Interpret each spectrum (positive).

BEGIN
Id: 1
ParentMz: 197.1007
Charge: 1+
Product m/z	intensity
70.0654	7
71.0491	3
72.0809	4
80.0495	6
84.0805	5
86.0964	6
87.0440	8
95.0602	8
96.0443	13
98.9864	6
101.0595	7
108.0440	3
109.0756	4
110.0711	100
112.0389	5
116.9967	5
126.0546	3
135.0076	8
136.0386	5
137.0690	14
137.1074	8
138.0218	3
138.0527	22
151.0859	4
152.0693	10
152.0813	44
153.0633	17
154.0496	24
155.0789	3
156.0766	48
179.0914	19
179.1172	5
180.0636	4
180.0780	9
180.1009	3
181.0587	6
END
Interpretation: Ion C6H14N4NaO2+, likely [M+Na]+ of C6H14N4O2; structure open. Retention time: 16 s.
Annotated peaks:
- 156.0766 C6H10N3O2+ (H4NNa lost)
- 153.0633 C5H10N2NaO2+ (CH4N2 lost)
- 138.0527 C5H9NNaO2+ (CH5N3 lost)
- 137.0690 C5H10N2NaO+ (CH4N2O lost)
- 112.0389 C5H6NO2+ (CH8N3Na lost)
- 110.0711 C5H8N3+ (CH6NNaO2 lost)
- 96.0443 C5H6NO+
- 95.0602 C5H7N2+
- 87.0440 C4H7O2+
- 86.0964 C5H12N+
- 84.0805 C5H10N+
- 80.0495 C5H6N+
- 70.0654 C4H8N+
Structure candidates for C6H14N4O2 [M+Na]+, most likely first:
- Arginine, NC(N)=NCCCC(N)C(=O)O (17%)
- none of these (83%)

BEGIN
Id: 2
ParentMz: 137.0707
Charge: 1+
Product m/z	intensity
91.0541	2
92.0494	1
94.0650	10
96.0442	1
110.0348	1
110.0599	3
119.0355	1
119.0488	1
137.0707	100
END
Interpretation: [M]+ of C7H9N2O; best candidate, uncertain: 1-Methylnicotinamide, C[n+]1cccc(C(N)=O)c1. Retention time: 16 s.
Annotated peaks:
- 137.0707 C7H9N2O+ precursor
- 110.0599 C6H8NO+ (HCN lost)
- 96.0442 C5H6NO+ (C2H3N lost)
- 94.0650 C6H8N+ (HNCO lost)
- 92.0494 C6H6N+ (CH3NO lost)
Structure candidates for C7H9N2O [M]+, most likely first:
- 1-Methylnicotinamide, C[n+]1cccc(C(N)=O)c1 (52%)
- none of these (48%)

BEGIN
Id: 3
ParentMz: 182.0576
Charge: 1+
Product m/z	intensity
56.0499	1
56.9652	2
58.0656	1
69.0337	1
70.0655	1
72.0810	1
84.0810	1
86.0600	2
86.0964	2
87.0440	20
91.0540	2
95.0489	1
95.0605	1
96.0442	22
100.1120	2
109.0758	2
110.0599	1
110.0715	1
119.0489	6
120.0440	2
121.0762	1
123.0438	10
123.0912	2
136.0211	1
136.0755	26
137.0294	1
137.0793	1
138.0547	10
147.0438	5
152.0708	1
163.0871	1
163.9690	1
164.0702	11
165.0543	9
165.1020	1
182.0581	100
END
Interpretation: Ion C7H13KNO2+, likely [M+K]+ of C7H13NO2; structure open. Another ion of the same compound would help confirm this. Retention time: 17 s.
Annotated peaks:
- 182.0581 C7H13KNO2+ precursor
- 110.0599 C6H8NO+ (CH5KO lost)
- 96.0442 C5H6NO+ (C2H7KO lost)
- 95.0489 C6H7O+ (CH6KNO lost)
- 91.0540 C7H7+ (H6KNO2 lost)
- 87.0440 C4H7O2+ (C3H6KN lost)
- 86.0964 C5H12N+ (C2HKO2 lost)
- 86.0600 C4H8NO+ (C3H5KO lost)
- 84.0810 C5H10N+ (C2H3KO2 lost)
- 70.0655 C4H8N+

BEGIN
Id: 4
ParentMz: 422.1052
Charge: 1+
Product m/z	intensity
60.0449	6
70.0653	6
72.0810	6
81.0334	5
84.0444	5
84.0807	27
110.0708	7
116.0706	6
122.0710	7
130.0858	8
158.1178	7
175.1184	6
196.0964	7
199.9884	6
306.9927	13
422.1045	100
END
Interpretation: Small ions: 158.1178 C8H16NO2+, 122.0710 C6H8N3+, 116.0706 C5H10NO2+, 110.0708 C5H8N3+, 84.0807 C5H10N+, 84.0444 C4H6NO+, 81.0334 C5H5O+, 72.0810 C4H10N+, 70.0653 C4H8N+, 60.0449 C2H6NO+. Formula: undetermined. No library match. Retention time: 18 s.

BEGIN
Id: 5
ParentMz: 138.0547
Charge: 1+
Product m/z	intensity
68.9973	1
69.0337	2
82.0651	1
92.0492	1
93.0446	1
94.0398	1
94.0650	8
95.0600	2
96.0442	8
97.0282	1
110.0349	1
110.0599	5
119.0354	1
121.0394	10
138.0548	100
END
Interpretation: Best ion formula, uncertain: C7H8NO2+. Retention time: 19 s.
Annotated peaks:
- 138.0548 C7H8NO2+ precursor
- 110.0599 C6H8NO+ (CO lost)
- 97.0282 C5H5O2+ (C2H3N lost)
- 96.0442 C5H6NO+ (C2H2O lost)
- 94.0650 C6H8N+ (CO2 lost)
- 92.0492 C6H6N+ (CH2O2 lost)
- 82.0651 C5H8N+ (C2O2 lost)
- 69.0337 C4H5O+ (C3H3NO lost)
- 68.9973 C3HO2+ (C4H7N lost)

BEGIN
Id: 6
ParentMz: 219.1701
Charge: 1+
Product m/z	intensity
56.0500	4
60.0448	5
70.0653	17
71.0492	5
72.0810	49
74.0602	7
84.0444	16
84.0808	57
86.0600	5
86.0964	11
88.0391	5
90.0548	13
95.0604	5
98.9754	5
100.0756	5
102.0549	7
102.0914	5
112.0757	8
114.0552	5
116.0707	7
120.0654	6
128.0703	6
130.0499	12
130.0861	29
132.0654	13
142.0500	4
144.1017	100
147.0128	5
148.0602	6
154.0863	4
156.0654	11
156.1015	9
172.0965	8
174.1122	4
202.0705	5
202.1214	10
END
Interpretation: Best ion formula, uncertain: C10H23N2O3+. Retention time: 19 s.
Annotated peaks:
- 174.1122 C8H16NO3+ (C2H7N lost)
- 156.1015 C8H14NO2+ (C2H9NO lost)
- 144.1017 C7H14NO2+ (C3H9NO lost)
- 132.0654 C5H10NO3+ (C5H13N lost)
- 130.0861 C6H12NO2+ (C4H11NO lost)
- 120.0654 C4H10NO3+ (C6H13N lost)
- 116.0707 C5H10NO2+
- 114.0552 C5H8NO2+
- 112.0757 C6H10NO+
- 102.0914 C5H12NO+
- 102.0549 C4H8NO2+
- 100.0756 C5H10NO+
- 95.0604 C5H7N2+
- 90.0548 C3H8NO2+
- 88.0391 C3H6NO2+
- 86.0964 C5H12N+
- 86.0600 C4H8NO+
- 84.0808 C5H10N+
- 84.0444 C4H6NO+
- 74.0602 C3H8NO+
- 72.0810 C4H10N+
- 71.0492 C4H7O+
- 70.0653 C4H8N+
- 60.0448 C2H6NO+

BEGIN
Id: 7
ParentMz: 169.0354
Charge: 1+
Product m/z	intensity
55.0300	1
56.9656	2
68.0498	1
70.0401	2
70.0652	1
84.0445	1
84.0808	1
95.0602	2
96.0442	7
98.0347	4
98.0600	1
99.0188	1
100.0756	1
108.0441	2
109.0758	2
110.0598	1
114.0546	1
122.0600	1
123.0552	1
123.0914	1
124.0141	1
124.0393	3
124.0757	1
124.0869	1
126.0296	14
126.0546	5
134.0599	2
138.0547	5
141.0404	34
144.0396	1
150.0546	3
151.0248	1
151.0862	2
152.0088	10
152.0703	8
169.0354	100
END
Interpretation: Best ion formula, uncertain: C5H5N4O3+. This spectrum alone may not be enough to confirm it. Retention time: 20 s.
Annotated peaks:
- 169.0354 C5H5N4O3+ precursor
- 141.0404 C4H5N4O2+ (CO lost)
- 126.0296 C4H4N3O2+ (HNCO lost)
- 98.0347 C3H4N3O+ (C2HNO2 lost)
Structure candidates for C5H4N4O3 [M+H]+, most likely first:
- Uric acid, O=c1[nH]c(=O)c2[nH]c(O)nc2[nH]1 (38%)
- 2,4-dihydro-1H-pyrazolo[4,3-d]pyrimidine-3,5,7-trione, O=c1[nH]c(=O)c2[nH][nH]c(=O)c2[nH]1 (8%)
- none of these (54%)

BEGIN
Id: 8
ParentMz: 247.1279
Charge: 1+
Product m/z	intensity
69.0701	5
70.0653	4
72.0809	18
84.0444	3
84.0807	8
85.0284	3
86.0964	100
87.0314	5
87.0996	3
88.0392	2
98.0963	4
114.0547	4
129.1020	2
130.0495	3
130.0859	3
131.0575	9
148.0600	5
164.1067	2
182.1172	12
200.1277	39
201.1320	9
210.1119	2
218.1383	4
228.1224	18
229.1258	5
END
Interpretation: [M+H]+ of C10H18N2O5; a weak lead is aspartylleucine, CC(C)CC(NC(=O)C(N)CC(=O)O)C(=O)O or something close to it. Class: Carboxylic acids and derivatives. Retention time: 22 s.
Annotated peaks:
- 148.0600 C5H10NO4+ (C5H9NO lost)
- 114.0547 C5H8NO2+
- 98.0963 C6H12N+
- 86.0964 C5H12N+
- 84.0807 C5H10N+
- 72.0809 C4H10N+
- 69.0701 C5H9+

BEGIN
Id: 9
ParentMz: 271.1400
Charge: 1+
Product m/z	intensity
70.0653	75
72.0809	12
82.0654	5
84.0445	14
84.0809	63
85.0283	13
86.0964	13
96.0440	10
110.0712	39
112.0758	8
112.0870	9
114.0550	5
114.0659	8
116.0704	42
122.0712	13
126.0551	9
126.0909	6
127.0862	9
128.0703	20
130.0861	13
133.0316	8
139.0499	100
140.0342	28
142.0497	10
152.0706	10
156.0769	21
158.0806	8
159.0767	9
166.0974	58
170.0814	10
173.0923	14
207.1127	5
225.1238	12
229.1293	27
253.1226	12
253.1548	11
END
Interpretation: Losses from the precursor: C2H2O to 229.1293. Small ions: 170.0814 C8H12NO3+, 166.0974 C8H12N3O+, 159.0767 C6H11N2O3+, 152.0706 C8H10NO2+, 142.0497 C6H8NO3+, 140.0342 C6H6NO3+, 139.0499 C6H7N2O2+, 130.0861 C6H12NO2+, 128.0703 C6H10NO2+, 126.0551 C6H8NO2+, 122.0712 C6H8N3+, 116.0704 C5H10NO2+, 114.0659 C4H8N3O+, 114.0550 C5H8NO2+, 112.0758 C6H10NO+, 110.0712 C5H8N3+, 86.0964 C5H12N+, 85.0283 C4H5O2+, 84.0809 C5H10N+, 84.0445 C4H6NO+, 82.0654 C5H8N+, 72.0809 C4H10N+, 70.0653 C4H8N+. Formula: undetermined. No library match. Retention time: 26 s.

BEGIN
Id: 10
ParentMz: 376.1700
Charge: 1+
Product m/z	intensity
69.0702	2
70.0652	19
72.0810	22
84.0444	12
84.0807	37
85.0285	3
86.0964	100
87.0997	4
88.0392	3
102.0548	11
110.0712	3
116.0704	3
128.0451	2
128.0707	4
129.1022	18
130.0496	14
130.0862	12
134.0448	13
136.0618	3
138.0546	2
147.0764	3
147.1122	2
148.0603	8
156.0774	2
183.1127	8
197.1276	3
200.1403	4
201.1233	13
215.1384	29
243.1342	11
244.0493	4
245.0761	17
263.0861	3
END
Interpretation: [M+H]+ of C15H25N3O8; a weak lead is Ile-Glu-Asp, CCC(C)C(N)C(=O)NC(CCC(=O)O)C(=O)NC(CC(=O)O)C(=O)O or something close to it. Class: Polypeptides. Retention time: 27 s.
Annotated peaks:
- 245.0761 C9H13N2O6+
- 243.1342 C11H19N2O4+
- 215.1384 C10H19N2O3+
- 201.1233 C9H17N2O3+
- 183.1127 C9H15N2O2+
- 148.0603 C5H10NO4+
- 134.0448 C4H8NO4+
- 130.0862 C6H12NO2+
- 130.0496 C5H8NO3+
- 129.1022 C6H13N2O+
- 128.0707 C6H10NO2+
- 102.0548 C4H8NO2+
- 86.0964 C5H12N+
- 84.0807 C5H10N+
- 84.0444 C4H6NO+
- 72.0810 C4H10N+
- 70.0652 C4H8N+
Structure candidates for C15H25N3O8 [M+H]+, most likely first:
- Ile-Glu-Asp, CCC(C)C(N)C(=O)NC(CCC(=O)O)C(=O)NC(CC(=O)O)C(=O)O (33%)
- Leu-Glu-Asp, CC(C)CC(N)C(=O)NC(CCC(=O)O)C(=O)NC(CC(=O)O)C(=O)O (5%)
- none of these (62%)

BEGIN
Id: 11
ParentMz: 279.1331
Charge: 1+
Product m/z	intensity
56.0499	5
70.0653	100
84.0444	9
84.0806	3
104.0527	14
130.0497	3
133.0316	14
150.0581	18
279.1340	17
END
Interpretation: [M+H]+ of C14H18N2O4; a weak lead is prolyltyrosine, O=C(O)C(Cc1ccc(O)cc1)NC(=O)C1CCCN1 or something close to it. Class: Carboxylic acids and derivatives. Retention time: 29 s.
Annotated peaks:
- 279.1340 C14H19N2O4+ precursor
- 84.0444 C4H6NO+
- 70.0653 C4H8N+
- 56.0499 C3H6N+
Structure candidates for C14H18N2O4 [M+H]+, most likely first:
- prolyltyrosine, O=C(O)C(Cc1ccc(O)cc1)NC(=O)C1CCCN1 (66%)
- none of these (34%)

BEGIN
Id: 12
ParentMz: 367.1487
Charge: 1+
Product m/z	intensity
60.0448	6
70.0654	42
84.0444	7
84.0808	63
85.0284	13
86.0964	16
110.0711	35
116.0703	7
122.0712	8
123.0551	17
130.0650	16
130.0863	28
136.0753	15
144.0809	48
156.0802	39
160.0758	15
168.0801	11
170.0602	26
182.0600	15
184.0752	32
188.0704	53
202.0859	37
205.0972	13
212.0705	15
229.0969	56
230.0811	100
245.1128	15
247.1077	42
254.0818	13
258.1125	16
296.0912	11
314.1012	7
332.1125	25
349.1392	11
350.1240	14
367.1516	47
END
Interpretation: Losses from the precursor: H2O to 349.1392, H2O + NH3 to 332.1125, C6H10O5 to 205.0972. Candidate ion formulas, none certain: C17H23N2O7+ (score 0.88, explains 95%). If right, neutral C17H22N2O7, [M+H]+. Assuming C17H23N2O7+: fragment formulas: 350.1240 C17H20NO7+, 349.1392 C17H21N2O6+, 332.1125 C17H18NO6+, 314.1012 C17H16NO5+, 296.0912 C17H14NO4+, 258.1125 C15H16NO3+, 254.0818 C15H12NO3+, 247.1077 C13H15N2O3+, 245.1128 C10H17N2O5+, 230.0811 C13H12NO3+, 229.0969 C13H13N2O2+, 205.0972 C11H13N2O2+, 202.0859 C12H12NO2+, 188.0704 C11H10NO2+, 184.0752 C12H10NO+, 182.0600 C12H8NO+, 170.0602 C11H8NO+, 168.0801 C12H10N+, 160.0758 C10H10NO+, 156.0802 C11H10N+, 144.0809 C10H10N+, 136.0753 C8H10NO+, 130.0863 C6H12NO2+, 130.0650 C9H8N+, 123.0551 C6H7N2O+, 116.0703 C5H10NO2+, 86.0964 C5H12N+, 85.0284 C4H5O2+, 84.0808 C5H10N+, 84.0444 C4H6NO+, 70.0654 C4H8N+, 60.0448 C2H6NO+. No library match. Retention time: 29 s.

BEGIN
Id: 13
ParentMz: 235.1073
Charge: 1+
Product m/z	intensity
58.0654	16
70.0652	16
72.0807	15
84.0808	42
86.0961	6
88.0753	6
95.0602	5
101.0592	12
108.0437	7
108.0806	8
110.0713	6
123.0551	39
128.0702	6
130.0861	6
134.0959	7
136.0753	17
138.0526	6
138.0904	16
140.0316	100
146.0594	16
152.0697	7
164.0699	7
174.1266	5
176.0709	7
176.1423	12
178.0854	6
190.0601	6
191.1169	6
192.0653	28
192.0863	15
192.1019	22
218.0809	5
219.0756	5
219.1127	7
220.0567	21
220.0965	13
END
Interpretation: Best ion formula, uncertain: C12H15N2O3+. Retention time: 30 s.
Annotated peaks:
- 219.0756 C11H11N2O3+ (CH4 lost)
- 218.0809 C12H12NO3+ (NH3 lost)
- 192.1019 C11H14NO2+ (HNCO lost)
- 192.0653 C10H10NO3+ (C2H5N lost)
- 191.1169 C11H15N2O+ (CO2 lost)
- 178.0854 C10H12NO2+ (C2H3NO lost)
- 176.0709 C10H10NO2+ (C2H5NO lost)
- 164.0699 C9H10NO2+ (C3H5NO lost)
- 152.0697 C8H10NO2+ (C4H5NO lost)
- 146.0594 C9H8NO+ (C3H7NO2 lost)
- 138.0904 C8H12NO+ (C4H3NO2 lost)
- 136.0753 C8H10NO+ (C4H5NO2 lost)
- 134.0959 C9H12N+
- 130.0861 C6H12NO2+
- 128.0702 C6H10NO2+
- 123.0551 C6H7N2O+
- 108.0806 C7H10N+
- 108.0437 C6H6NO+
- 101.0592 C5H9O2+
- 95.0602 C5H7N2+
- 88.0753 C4H10NO+
- 84.0808 C5H10N+
- 72.0807 C4H10N+
- 70.0652 C4H8N+
- 58.0654 C3H8N+

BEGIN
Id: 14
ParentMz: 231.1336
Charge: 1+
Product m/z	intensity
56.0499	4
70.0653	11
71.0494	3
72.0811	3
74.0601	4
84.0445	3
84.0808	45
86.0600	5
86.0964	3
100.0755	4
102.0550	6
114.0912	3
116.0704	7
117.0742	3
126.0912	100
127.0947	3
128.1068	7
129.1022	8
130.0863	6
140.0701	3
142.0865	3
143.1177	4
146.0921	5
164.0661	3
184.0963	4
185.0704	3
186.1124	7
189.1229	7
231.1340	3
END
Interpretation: Likely N,N'-Diacetyl-lysine, CC(=O)NCCCCC(NC(C)=O)C(=O)O (C10H18N2O4, [M+H]+). Class: Carboxylic acids and derivatives. Retention time: 32 s.
Annotated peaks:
- 231.1340 C10H19N2O4+ precursor
- 189.1229 C8H17N2O3+ (C2H2O lost)
- 186.1124 C9H16NO3+ (CH3NO lost)
- 184.0963 C9H14NO3+ (CH5NO lost)
- 130.0863 C6H12NO2+
- 129.1022 C6H13N2O+
- 128.1068 C7H14NO+
- 126.0912 C7H12NO+
- 116.0704 C5H10NO2+
- 102.0550 C4H8NO2+
- 86.0600 C4H8NO+ from *CCNC(C)=O
- 84.0808 C5H10N+
- 70.0653 C4H8N+
Structure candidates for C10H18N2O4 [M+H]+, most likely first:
- N,N'-Diacetyl-lysine, CC(=O)NCCCCC(NC(C)=O)C(=O)O (72%)
- none of these (28%)

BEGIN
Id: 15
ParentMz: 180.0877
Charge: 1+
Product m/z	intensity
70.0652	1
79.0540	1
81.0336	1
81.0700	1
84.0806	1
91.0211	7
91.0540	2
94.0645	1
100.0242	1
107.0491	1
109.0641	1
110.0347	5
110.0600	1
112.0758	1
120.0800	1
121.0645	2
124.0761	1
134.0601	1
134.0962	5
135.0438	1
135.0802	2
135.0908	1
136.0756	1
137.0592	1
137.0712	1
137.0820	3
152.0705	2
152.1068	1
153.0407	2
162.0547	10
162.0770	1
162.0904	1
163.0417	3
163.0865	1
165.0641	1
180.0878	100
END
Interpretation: Best ion formula, uncertain: C7H10N5O+. A better scan would help confirm this. Retention time: 33 s.

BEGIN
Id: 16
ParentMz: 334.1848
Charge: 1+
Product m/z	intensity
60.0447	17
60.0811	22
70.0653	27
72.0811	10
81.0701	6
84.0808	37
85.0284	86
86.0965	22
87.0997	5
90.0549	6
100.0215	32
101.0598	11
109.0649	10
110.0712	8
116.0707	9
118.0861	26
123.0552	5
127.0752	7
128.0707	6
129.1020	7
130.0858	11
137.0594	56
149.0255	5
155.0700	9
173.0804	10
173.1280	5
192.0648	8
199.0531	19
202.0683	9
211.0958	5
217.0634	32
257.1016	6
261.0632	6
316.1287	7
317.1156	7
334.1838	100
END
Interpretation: Probably CAR 8:1;O3, C15H27NO7, as [M+H]+. Retention time: 34 s.
Annotated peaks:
- 334.1838 C15H28NO7+ precursor
- 257.1016 C12H17O6+ (C3H11NO lost)
- 173.0804 C8H13O4+
- 155.0700 C8H11O3+
- 137.0594 C8H9O2+
- 130.0858 C6H12NO2+
- 128.0707 C6H10NO2+
- 127.0752 C7H11O2+
- 118.0861 C5H12NO2+
- 116.0707 C5H10NO2+
- 109.0649 C7H9O+
- 101.0598 C5H9O2+
- 90.0549 C3H8NO2+
- 86.0965 C5H12N+
- 85.0284 C4H5O2+
- 84.0808 C5H10N+
- 81.0701 C6H9+
- 72.0811 C4H10N+
- 70.0653 C4H8N+
- 60.0811 C3H10N+
- 60.0447 C2H6NO+

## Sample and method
Sample origin: Mus musculus
Mass spectrometer: Q Exactive
Latitude and longitude as deposited: 42.06 N, 87.67 W
Sleep: ad libitum
Material: stool
Treatment: MV
Time: pre sleep deprivation
Strain: C57BL/6N
Method: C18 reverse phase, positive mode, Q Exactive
Extract: methanol-water (1:1)
Study: ONR Primary - Stool
Repository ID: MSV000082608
